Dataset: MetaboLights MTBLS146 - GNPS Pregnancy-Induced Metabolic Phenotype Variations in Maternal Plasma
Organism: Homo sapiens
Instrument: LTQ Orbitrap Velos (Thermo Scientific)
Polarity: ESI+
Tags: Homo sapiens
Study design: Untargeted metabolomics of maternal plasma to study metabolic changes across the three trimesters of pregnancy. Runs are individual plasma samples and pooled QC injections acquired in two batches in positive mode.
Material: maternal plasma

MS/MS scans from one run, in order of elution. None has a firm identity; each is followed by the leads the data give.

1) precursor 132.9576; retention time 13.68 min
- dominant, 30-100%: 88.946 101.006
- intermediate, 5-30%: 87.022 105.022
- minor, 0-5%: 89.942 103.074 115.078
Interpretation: Likely inorganic or metal-containing ion. This scan alone may not settle the call. Estimated probability 0.74.

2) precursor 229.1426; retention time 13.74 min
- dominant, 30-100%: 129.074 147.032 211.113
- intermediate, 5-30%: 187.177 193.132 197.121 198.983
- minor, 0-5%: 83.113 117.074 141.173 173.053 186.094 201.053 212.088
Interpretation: Tentative composition C12H21O4+. This scan alone may not settle the call. Much of the strong signal is not assigned to this ion.

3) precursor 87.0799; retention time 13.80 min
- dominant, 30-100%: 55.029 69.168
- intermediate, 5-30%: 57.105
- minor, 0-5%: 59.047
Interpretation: Tentative composition C5H11O+. This scan alone may not settle the call. Much of the strong signal is not assigned to this ion.

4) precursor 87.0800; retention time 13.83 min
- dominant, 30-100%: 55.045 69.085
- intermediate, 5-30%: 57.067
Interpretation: The ion is C5H11O+. This scan alone may not settle the call. Much of the strong signal is not assigned to this ion.

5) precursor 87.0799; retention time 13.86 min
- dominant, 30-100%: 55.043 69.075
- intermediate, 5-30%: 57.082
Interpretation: The ion is C5H11O+. This scan alone may not settle the call. Much of the strong signal is not assigned to this ion.

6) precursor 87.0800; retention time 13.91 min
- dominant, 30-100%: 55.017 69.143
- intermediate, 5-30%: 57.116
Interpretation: Tentative composition C5H11O+. This scan alone may not settle the call. Much of the strong signal is not assigned to this ion.

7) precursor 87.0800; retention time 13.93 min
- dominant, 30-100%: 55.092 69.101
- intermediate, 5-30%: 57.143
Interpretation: Tentative composition C5H11O+. This scan alone may not settle the call. Much of the strong signal is not assigned to this ion.

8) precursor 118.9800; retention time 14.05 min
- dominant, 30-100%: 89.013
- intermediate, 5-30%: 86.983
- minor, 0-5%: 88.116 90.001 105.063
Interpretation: Likely inorganic or metal-containing ion. This scan alone may not settle the call. Estimated probability 0.78.

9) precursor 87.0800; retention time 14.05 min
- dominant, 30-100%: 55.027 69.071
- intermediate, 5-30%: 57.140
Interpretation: The ion is C5H11O+. This scan alone may not settle the call. Much of the strong signal is not assigned to this ion.

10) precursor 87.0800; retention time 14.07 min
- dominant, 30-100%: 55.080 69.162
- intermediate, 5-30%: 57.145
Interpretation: The ion is C5H11O+. This scan alone may not settle the call. Much of the strong signal is not assigned to this ion.

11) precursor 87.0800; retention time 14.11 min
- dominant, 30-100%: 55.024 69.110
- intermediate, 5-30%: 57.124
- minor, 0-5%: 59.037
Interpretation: Tentative composition C5H11O+. This scan alone may not settle the call. Much of the strong signal is not assigned to this ion.

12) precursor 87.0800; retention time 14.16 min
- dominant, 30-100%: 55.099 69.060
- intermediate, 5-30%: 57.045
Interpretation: Tentative composition C5H11O+. This scan alone may not settle the call. Much of the strong signal is not assigned to this ion.

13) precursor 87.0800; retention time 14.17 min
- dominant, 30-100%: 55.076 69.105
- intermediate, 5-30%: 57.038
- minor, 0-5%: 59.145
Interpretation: The ion is C5H11O+. This scan alone may not settle the call. Much of the strong signal is not assigned to this ion.

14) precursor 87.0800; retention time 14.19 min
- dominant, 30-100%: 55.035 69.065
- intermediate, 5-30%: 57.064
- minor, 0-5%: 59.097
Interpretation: Tentative composition C5H11O+. This scan alone may not settle the call. Much of the strong signal is not assigned to this ion.

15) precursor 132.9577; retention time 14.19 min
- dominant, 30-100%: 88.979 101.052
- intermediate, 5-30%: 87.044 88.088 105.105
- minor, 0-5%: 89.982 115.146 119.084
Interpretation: Likely inorganic or metal-containing ion. This scan alone may not settle the call. Estimated probability 0.71.

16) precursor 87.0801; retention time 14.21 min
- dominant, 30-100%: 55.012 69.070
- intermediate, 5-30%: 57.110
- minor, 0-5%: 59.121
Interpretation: Tentative composition C5H11O+. This scan alone may not settle the call. Much of the strong signal is not assigned to this ion.

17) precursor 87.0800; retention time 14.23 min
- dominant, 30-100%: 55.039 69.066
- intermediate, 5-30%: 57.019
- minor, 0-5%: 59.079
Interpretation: Tentative composition C5H11O+. This scan alone may not settle the call. Much of the strong signal is not assigned to this ion.

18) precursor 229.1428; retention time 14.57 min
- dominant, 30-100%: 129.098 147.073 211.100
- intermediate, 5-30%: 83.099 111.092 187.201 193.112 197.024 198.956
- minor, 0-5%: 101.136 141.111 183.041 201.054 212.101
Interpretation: Tentative composition C12H21O4+. This scan alone may not settle the call. Much of the strong signal is not assigned to this ion.

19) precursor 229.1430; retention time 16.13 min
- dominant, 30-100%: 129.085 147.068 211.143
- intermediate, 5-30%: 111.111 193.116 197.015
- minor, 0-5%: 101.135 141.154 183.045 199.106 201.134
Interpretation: Tentative composition C12H21O4+. This scan alone may not settle the call. Much of the strong signal is not assigned to this ion.

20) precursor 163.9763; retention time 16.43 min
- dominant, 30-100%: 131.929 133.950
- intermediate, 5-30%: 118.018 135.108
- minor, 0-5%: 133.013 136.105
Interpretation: Likely inorganic or metal-containing ion. This scan alone may not settle the call. Estimated probability 0.75.

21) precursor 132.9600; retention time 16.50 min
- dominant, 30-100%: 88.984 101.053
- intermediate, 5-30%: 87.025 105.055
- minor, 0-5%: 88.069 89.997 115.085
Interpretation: Likely inorganic or metal-containing ion. This scan alone may not settle the call. Estimated probability 0.78.

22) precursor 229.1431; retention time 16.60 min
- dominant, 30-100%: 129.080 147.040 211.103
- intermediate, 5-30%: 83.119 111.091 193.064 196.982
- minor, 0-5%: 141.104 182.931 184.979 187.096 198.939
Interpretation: Tentative composition C12H21O4+. This scan alone may not settle the call. Much of the strong signal is not assigned to this ion.

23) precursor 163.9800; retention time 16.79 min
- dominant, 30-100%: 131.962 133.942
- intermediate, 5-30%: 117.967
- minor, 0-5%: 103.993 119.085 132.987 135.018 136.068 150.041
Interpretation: Likely inorganic or metal-containing ion. This scan alone may not settle the call. Estimated probability 0.78.

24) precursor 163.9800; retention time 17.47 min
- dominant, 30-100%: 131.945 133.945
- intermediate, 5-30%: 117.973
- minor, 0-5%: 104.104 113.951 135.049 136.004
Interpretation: Likely inorganic or metal-containing ion. Estimated probability 0.65.

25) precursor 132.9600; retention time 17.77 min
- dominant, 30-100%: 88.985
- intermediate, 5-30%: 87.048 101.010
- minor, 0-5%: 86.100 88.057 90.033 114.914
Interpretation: Likely inorganic or metal-containing ion. This scan alone may not settle the call. Estimated probability 0.78.

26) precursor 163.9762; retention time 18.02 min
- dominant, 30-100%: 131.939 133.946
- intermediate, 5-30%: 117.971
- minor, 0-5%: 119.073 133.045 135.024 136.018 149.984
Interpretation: Likely inorganic or metal-containing ion. This scan alone may not settle the call. Estimated probability 0.73.

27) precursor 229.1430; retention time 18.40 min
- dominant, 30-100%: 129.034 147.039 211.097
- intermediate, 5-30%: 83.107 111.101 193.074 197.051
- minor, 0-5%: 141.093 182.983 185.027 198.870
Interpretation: Tentative composition C12H21O4+. This scan alone may not settle the call. Much of the strong signal is not assigned to this ion.

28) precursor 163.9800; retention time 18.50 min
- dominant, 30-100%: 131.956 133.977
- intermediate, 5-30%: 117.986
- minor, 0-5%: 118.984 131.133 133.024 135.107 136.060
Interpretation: Likely inorganic or metal-containing ion. This scan alone may not settle the call. Estimated probability 0.78.

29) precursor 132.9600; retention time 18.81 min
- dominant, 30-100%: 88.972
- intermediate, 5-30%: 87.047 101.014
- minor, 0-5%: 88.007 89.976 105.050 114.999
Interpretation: Likely inorganic or metal-containing ion. This scan alone may not settle the call. Estimated probability 0.78.
